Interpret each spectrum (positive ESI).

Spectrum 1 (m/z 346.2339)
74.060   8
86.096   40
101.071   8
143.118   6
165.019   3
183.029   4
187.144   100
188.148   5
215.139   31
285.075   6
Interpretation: Tentatively Thr-Ile-Leu, CCC(C)C(NC(=O)C(N)C(C)O)C(=O)NC(CC(C)C)C(=O)O or a related isomer (C16H31N3O5, [M+H]+). Class: Polypeptides. Observed at 2.9 min.
Peak formulas, by exact mass: 215.139: C10H19N2O3+ | 187.144: C9H19N2O2+ | 183.029: C8H7O5+ | 143.118: C7H15N2O+ | 101.071: C4H9N2O+ | 86.096: C5H12N+ | 74.060: C3H8NO+
Ranked candidates for C16H31N3O5 [M+H]+: 0.09 Thr-Ile-Leu, CCC(C)C(NC(=O)C(N)C(C)O)C(=O)NC(CC(C)C)C(=O)O | 0.05 Thr-Ile-Ile, CCC(C)C(NC(=O)C(NC(=O)C(N)C(C)O)C(C)CC)C(=O)O | 0.05 Thr-Leu-Leu, CC(C)CC(NC(=O)C(CC(C)C)NC(=O)C(N)C(C)O)C(=O)O | 0.04 Thr-Leu-Ile, CCC(C)C(NC(=O)C(CC(C)C)NC(=O)C(N)C(C)O)C(=O)O | 0.77 something else

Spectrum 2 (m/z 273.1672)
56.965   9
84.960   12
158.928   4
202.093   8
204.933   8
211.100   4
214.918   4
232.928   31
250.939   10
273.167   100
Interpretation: Likely inorganic or metal-containing ion. Observed at 2.9 min.

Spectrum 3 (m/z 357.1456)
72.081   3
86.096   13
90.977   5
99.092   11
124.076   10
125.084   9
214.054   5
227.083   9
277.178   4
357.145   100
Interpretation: Ion formula probably C20H17N6O+. A better scan would help confirm this. Observed at 3.0 min.

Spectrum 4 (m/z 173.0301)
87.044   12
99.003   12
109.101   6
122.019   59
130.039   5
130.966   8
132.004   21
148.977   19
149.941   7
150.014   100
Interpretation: Likely inorganic or metal-containing ion. A better scan would help confirm this. Observed at 2.9 min.

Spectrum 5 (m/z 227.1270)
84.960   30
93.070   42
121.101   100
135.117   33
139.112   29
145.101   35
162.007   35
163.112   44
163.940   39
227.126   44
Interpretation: Ion formula probably C12H19O4+. A better scan would help confirm this. Observed at 2.9 min.
Peak formulas, by exact mass: 227.126: precursor | 163.112: C11H15O+ (loss of CH2O2 + H2O) | 145.101: C11H13+ (loss of CH6O4) | 139.112: C9H15O+ (loss of C3H4O3) | 135.117: C10H15+ (loss of C2H4O4) | 121.101: C9H13+ | 93.070: C7H9+
Ranked candidates for C12H18O4 [M+H]+: 0.11 12-hydroxyjasmonic acid, O=C(O)CC1CCC(=O)C1CC=CCCO | 0.10 5-[4-(5-oxooxolan-2-yl)butyl]oxolan-2-one, O=C1CCC(CCCCC2CCC(=O)O2)O1 | 0.79 something else

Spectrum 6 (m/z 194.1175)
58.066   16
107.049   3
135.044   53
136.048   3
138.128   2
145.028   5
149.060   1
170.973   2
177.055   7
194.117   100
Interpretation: [M]+ of C11H16NO2; best candidate, uncertain: (4-carboxyphenyl)methyl-trimethylazanium, C[N+](C)(C)Cc1ccc(C(=O)O)cc1. Observed at 2.9 min.
Peak formulas, by exact mass: 194.117: precursor | 135.044: C8H7O2+ (loss of C3H9N) | 107.049: C7H7O+ (loss of C4H9NO) | 58.066: C3H8N+
Ranked candidates for C11H16NO2 [M]+: 0.56 (4-carboxyphenyl)methyl-trimethylazanium, C[N+](C)(C)Cc1ccc(C(=O)O)cc1 | 0.06 (3-carboxyphenyl)methyl-trimethylazanium, C[N+](C)(C)Cc1cccc(C(=O)O)c1 | 0.38 something else

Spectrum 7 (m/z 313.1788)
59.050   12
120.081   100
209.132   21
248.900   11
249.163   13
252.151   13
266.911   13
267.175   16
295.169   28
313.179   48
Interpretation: Precursor loses H2O to 295.169, CH2O2 to 267.175, CH2O2 + H2O to 249.163. Fragments with one fitting formula: 120.081 C8H10N+, 59.050 C3H7O+. Commonly read as 120.081 (phenylalanine immonium), though other structures fit. Observed at 2.9 min.

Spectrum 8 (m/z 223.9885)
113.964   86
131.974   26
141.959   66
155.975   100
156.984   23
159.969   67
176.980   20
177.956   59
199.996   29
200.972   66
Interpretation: Likely inorganic or metal-containing ion. Observed at 2.9 min.

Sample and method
Organism: Mus musculus
Mass spectrometer: Q Exactive
Preparation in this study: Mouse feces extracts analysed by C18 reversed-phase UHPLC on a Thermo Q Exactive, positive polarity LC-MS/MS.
Study design: Fecal metabolomics of mice on different diets (high-fat, low-fat, normal chow) comparing wild type with Fpr1 knockout mice, plus ob/ob mice. The study asks how Fpr1 loss and diet shape the gut metabolome in type 2 diabetes models.
Sample: medium: low-fat diet; genotype: wild type; material: feces
Project: SEED - Fpr1
Keywords: Type 2 Diabetes, High Fat Diet, Metabolomics, Fpr1
